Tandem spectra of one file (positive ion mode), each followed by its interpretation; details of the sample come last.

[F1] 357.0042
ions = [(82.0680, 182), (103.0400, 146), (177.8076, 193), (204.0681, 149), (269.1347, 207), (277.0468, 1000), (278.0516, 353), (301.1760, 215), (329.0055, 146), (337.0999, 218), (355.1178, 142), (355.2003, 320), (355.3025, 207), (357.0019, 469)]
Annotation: Ion formula probably C15H10NaO7S+. Another ion of the same compound would help confirm this. Much of the strong signal is not assigned to this ion. Eluted at 2.6 min.

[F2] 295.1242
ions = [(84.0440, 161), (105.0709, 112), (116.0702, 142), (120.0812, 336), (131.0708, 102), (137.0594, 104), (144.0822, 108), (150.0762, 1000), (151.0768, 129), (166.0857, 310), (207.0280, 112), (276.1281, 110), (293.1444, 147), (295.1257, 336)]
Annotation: Ranked ion formulas (unconfirmed): C9H19N4O7+ (51% of fragment height). Fragments with one fitting formula: 120.0812 C8H10N+, 116.0702 C5H10NO2+, 84.0440 C4H6NO+. Eluted at 1.6 min.

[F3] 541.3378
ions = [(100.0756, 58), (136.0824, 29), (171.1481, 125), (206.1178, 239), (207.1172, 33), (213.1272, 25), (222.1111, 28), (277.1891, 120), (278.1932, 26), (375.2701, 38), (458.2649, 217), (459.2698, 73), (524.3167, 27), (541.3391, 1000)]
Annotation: Ion formula probably C30H45N4O5+. The call may need more than this one scan. Estimated probability 0.58. Eluted at 2.4 min.
Fragment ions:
  541.3391 = precursor
  458.2649 = C25H36N3O5+ (C5H9N lost)
  222.1111 = C10H14N4O2+•
  213.1272 = C15H17O+
  207.1172 = C16H15+
  206.1178 = C12H16NO2+
  171.1481 = C9H19N2O+
  100.0756 = C5H10NO+

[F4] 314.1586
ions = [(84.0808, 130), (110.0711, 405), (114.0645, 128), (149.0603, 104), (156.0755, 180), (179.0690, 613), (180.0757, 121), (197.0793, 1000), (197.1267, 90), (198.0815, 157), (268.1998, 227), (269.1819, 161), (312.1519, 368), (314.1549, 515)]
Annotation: Fragments with one fitting formula: 110.0711 C5H8N3+, 84.0808 C5H10N+. Eluted at 1.5 min.

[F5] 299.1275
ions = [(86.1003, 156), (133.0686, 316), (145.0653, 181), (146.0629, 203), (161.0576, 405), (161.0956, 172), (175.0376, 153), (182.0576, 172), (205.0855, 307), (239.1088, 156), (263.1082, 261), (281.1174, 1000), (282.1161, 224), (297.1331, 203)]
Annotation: Composition C18H19O4+; not identified further. Eluted at 2.8 min.

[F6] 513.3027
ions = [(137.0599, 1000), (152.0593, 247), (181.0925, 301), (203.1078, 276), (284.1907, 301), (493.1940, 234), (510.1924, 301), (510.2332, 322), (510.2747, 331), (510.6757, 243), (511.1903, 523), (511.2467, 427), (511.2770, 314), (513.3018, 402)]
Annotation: Fragments with one fitting formula: 137.0599 C8H9O2+. Eluted at 2.2 min.

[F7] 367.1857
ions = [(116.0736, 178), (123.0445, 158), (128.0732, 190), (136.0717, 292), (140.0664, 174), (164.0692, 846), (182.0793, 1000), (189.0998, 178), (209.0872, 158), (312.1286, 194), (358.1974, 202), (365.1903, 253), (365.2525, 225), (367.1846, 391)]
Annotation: Ion formula probably C18H27N2O6+. Eluted at 2.2 min.

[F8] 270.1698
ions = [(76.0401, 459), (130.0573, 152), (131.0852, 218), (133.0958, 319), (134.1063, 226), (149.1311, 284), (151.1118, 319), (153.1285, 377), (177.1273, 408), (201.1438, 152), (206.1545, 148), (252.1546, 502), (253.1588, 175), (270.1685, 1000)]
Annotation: Ion formula probably C14H24NO4+. Eluted at 2.9 min.

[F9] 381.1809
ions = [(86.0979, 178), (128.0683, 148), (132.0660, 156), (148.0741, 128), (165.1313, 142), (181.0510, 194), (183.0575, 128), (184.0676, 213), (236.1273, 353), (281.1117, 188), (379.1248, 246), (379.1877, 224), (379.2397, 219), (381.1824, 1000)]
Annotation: Ion formula probably C22H25N2O4+. Eluted at 1.8 min.

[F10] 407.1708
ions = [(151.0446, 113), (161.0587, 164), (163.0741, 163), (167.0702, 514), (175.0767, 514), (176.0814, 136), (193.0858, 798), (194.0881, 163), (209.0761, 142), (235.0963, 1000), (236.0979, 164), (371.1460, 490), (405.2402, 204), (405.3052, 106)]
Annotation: Ion formula probably C21H27O8+. This scan alone may not settle the call. Eluted at 3.0 min.

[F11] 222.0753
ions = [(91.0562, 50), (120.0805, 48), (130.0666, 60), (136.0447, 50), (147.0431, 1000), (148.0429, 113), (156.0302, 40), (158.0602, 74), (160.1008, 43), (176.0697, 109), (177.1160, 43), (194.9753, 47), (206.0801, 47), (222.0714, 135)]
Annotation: Ion C11H12NO4+, likely [M+H]+ of C11H11NO4; structure open. Estimated probability 0.83. Eluted at 1.8 min.
Fragment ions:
  176.0697 = C10H10NO2+ (CH2O2 lost)
  158.0602 = C10H8NO+ (CH2O2 + H2O lost)
  147.0431 = C9H7O2+ (C2H5NO2 lost)
  120.0805 = C8H10N+
Ranked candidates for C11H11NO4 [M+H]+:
  2-[[(E)-3-(4-hydroxyphenyl)prop-2-enoyl]amino]acetic acid, O=C(O)CNC(=O)C=Cc1ccc(O)cc1 0.14
  something else 0.86

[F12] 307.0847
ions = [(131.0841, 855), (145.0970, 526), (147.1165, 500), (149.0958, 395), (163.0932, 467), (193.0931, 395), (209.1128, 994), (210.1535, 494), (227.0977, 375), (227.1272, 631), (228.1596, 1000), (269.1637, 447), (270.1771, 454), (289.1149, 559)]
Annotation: Precursor loses SO3 to 227.1272. Fragments with one fitting formula: 149.0958 C10H13O+, 147.1165 C11H15+. Eluted at 1.8 min.

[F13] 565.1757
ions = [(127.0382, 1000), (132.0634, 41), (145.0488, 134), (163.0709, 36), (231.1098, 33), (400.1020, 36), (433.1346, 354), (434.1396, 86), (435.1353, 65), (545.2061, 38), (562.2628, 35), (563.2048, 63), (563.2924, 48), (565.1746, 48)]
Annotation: Ion formula probably C23H33O16+. Estimated probability 0.84. Eluted at 1.8 min.
Fragment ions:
  565.1746 = precursor
  435.1353 = C14H27O15+
  433.1346 = C18H25O12+
  145.0488 = C6H9O4+
  127.0382 = C6H7O3+
Ranked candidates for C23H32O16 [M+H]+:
  Cc1occc(=O)c1OC1OC(COC(=O)CC(C)(O)CC(=O)O)C(O)C(O)C1OC1OCC(O)(CO)C1O 0.14
  something else 0.86

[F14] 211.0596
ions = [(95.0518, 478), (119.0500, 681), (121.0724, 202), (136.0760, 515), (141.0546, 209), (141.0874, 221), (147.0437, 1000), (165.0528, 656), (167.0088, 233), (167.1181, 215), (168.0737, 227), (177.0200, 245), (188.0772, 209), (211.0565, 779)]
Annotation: Precursor loses CH2O2 + H2O to 147.0437. Fragments with one fitting formula: 141.0546 C7H9O3+. Eluted at 1.6 min.

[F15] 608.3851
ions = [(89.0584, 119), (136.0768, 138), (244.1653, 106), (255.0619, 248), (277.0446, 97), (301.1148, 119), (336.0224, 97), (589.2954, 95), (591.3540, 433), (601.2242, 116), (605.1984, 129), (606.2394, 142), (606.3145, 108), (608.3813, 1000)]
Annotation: Ion formula probably C26H58NO14+. This scan alone may not settle the call. Eluted at 2.6 min.

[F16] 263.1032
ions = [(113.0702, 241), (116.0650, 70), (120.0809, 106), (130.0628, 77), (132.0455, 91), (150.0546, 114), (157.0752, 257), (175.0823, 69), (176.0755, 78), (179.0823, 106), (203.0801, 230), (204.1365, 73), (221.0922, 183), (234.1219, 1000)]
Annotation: Precursor loses C2H2O to 221.0922. Fragments with one fitting formula: 157.0752 C10H9N2+, 120.0809 C8H10N+, 113.0702 C5H9N2O+. Eluted at 1.9 min.

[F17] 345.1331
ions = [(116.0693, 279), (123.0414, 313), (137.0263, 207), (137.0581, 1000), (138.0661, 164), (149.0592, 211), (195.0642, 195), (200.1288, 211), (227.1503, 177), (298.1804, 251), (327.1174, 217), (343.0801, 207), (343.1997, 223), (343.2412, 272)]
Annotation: Ion formula probably C19H21O6+. Much of the strong signal is not assigned to this ion. Eluted at 2.6 min.

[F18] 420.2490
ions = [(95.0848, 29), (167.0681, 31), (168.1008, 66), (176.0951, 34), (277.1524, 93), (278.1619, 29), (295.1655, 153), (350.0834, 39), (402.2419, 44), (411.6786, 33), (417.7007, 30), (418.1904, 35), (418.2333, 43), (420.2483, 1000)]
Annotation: Ion formula probably C22H34N3O5+. Eluted at 2.8 min.

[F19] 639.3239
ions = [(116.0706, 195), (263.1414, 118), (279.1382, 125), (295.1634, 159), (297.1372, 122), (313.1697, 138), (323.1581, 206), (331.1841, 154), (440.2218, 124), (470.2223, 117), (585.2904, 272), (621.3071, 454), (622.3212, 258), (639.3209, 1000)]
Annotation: Precursor loses 3 H2O to 585.2904. Fragments with one fitting formula: 116.0706 C5H10NO2+. Eluted at 2.5 min.

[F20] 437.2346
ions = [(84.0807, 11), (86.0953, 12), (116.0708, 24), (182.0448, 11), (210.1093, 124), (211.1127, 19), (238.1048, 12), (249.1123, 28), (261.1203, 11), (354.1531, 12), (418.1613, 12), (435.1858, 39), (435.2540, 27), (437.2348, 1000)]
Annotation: Ion formula probably C18H38NaO10+. Another ion of the same compound would help confirm this. Eluted at 2.1 min.

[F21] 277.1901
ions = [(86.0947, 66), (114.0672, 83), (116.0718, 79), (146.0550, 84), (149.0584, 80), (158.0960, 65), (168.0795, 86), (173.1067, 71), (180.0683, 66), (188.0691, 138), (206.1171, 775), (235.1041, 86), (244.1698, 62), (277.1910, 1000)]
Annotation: Ranked ion formulas (unconfirmed): C16H25N2O2+ (37% of fragment height). Fragments with one fitting formula: 173.1067 C11H13N2+, 158.0960 C11H12N+. Eluted at 1.5 min.

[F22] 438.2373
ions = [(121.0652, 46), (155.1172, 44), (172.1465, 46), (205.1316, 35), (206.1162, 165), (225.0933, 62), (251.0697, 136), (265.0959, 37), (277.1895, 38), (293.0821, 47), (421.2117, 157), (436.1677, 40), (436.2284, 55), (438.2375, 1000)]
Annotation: Ion formula probably C25H32N3O4+. This scan alone may not settle the call. Eluted at 2.2 min.

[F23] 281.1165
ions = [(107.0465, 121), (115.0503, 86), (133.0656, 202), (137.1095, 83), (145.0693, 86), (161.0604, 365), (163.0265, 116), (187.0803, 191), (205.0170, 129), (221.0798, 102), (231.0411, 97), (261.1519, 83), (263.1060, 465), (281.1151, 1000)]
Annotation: Composition C18H17O3+; not identified further. Eluted at 2.8 min.

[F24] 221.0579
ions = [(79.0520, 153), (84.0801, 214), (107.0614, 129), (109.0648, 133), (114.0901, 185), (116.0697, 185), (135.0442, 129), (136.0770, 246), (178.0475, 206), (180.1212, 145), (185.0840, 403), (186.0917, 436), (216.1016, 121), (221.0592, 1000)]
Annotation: Composition C10H10ClN4+; not identified further. This scan alone may not settle the call. Eluted at 1.5 min.

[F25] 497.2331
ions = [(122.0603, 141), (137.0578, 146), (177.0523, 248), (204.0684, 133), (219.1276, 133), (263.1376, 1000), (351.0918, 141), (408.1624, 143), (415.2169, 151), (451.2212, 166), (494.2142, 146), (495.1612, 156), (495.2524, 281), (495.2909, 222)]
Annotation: Fragments with one fitting formula: 122.0603 C7H8NO+. Eluted at 2.5 min.

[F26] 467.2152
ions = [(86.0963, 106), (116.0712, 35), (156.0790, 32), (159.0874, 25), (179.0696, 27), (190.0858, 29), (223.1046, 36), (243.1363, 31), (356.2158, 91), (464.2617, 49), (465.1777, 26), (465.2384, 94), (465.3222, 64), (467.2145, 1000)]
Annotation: Composition C24H32N2NaO6+; not identified further. Another ion of the same compound would help confirm this. Eluted at 3.0 min.

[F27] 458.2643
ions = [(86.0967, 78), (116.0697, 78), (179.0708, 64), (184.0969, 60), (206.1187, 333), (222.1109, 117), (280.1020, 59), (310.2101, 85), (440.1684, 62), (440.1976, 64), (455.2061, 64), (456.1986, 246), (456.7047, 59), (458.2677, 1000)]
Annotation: Fragments with one fitting formula: 86.0967 C5H12N+. Eluted at 2.1 min.

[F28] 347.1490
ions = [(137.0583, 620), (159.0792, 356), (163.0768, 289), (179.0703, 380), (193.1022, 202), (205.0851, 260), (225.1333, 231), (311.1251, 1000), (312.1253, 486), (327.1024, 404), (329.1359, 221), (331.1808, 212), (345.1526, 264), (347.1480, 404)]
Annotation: No annotation. Eluted at 2.9 min.

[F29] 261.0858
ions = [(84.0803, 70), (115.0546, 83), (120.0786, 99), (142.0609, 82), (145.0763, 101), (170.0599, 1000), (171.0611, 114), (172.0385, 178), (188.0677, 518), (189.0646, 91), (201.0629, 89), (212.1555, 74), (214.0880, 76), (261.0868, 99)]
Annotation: Ion formula probably C13H13N2O4+. This scan alone may not settle the call. Estimated probability 0.71. Eluted at 1.7 min.
Fragment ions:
  261.0868 = precursor
  189.0646 = C10H9N2O2+ (C3H4O2 lost)
  172.0385 = C10H6NO2+ (C3H7NO2 lost)
  170.0599 = C11H8NO+ (C2H5NO3 lost)
  145.0763 = C9H9N2+
  115.0546 = C9H7+
Ranked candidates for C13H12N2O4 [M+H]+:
  O=C(O)C1Cc2c([nH]c3ccccc23)C(C(=O)O)N1 0.24
  something else 0.76

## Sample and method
Organism: Mus musculus
Mass spectrometer: maXis
Material: feces
Treatment: poly I:C, Streptococcus
Dataset: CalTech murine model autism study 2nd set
